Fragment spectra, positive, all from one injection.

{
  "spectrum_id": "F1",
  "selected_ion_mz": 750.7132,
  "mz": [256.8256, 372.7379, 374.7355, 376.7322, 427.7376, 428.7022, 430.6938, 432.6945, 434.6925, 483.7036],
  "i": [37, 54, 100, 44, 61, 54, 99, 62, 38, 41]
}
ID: Ion formula probably C51H92NO2+. Much of the strong signal is not assigned to this ion. Elutes at 608 s.

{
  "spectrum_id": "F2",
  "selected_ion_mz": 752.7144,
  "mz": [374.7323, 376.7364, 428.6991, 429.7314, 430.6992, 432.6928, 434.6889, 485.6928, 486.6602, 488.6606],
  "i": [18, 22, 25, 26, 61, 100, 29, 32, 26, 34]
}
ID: Ion formula probably C47H94NO5+. Much of the strong signal is not assigned to this ion. Elutes at 619 s.

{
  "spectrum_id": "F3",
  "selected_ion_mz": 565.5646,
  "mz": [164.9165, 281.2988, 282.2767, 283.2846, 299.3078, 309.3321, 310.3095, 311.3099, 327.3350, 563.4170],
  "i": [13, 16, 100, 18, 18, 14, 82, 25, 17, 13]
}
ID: Ion formula probably C36H73N2O2+. Elutes at 627 s.

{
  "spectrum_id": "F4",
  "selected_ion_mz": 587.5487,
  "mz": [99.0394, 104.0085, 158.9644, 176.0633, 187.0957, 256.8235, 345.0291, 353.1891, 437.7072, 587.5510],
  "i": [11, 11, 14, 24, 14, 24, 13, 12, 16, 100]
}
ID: Composition C36H72N2NaO2+; not identified further. This ion alone may not settle the call. Much of the strong signal is not assigned to this ion. Elutes at 627 s.

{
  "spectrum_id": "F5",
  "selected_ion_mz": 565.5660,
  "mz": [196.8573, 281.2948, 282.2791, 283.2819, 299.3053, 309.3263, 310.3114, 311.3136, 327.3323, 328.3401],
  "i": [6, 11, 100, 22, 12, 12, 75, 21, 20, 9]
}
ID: [M+H]+ of C36H72N2O2; a weak lead is N-[2-(hexadecanoylamino)ethyl]octadecanamide, CCCCCCCCCCCCCCCCCC(=O)NCCNC(=O)CCCCCCCCCCCCCCC or something close to it. This scan alone may not settle the call. Elutes at 633 s.
Ranked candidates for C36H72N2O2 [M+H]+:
N-[2-(hexadecanoylamino)ethyl]octadecanamide, CCCCCCCCCCCCCCCCCC(=O)NCCNC(=O)CCCCCCCCCCCCCCC (0.69)
none of these (0.31)

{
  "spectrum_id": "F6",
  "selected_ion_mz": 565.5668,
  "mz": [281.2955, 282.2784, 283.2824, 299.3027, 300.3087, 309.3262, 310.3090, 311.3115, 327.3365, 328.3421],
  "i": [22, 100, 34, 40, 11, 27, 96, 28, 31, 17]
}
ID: Main product ions: 310.3090 C20H40NO+, 282.2784 C18H36NO+. Likely formula C36H72N2O2 ([M+H]+, ion C36H73N2O2+). Elutes at 635 s.
Ranked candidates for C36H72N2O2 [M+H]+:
N-[2-(hexadecanoylamino)ethyl]octadecanamide, CCCCCCCCCCCCCCCCCC(=O)NCCNC(=O)CCCCCCCCCCCCCCC (0.29)
N-[4-(hexadecanoylamino)butyl]hexadecanamide, CCCCCCCCCCCCCCCC(=O)NCCCCNC(=O)CCCCCCCCCCCCCCC (0.16)
none of these (0.55)

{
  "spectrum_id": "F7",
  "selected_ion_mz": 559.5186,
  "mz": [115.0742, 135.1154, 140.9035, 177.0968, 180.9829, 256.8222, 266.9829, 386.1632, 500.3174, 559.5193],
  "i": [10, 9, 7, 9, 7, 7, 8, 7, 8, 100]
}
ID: Ion formula probably C34H68N2NaO2+. This ion alone may not settle the call. Elutes at 728 s.

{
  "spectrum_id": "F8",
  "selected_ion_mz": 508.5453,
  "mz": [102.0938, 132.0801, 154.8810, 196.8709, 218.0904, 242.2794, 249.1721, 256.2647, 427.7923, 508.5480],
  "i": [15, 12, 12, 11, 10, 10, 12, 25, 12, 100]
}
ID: Ion formula probably C34H70NO+. Elutes at 751 s.

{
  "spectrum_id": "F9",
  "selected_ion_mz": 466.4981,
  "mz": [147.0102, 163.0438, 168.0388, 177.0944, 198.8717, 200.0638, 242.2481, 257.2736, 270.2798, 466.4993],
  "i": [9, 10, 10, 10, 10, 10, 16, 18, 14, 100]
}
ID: Assigned ions: 270.2798 C17H36NO+, 242.2481 C15H32NO+. Ion formula probably C31H64NO+. Elutes at 753 s.

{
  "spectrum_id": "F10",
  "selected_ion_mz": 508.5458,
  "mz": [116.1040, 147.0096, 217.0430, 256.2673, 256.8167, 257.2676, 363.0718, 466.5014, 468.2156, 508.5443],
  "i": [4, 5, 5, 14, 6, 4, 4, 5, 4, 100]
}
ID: Neutral losses: C3H6 to 466.5014. Ion formula probably C34H70NO+. This scan alone may not settle the call. Elutes at 755 s.

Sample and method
MS platform: maXis
Sample: blank or medium control
Study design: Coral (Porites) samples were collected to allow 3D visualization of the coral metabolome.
Title: 3D Coral Metabolomics
Tags: coral
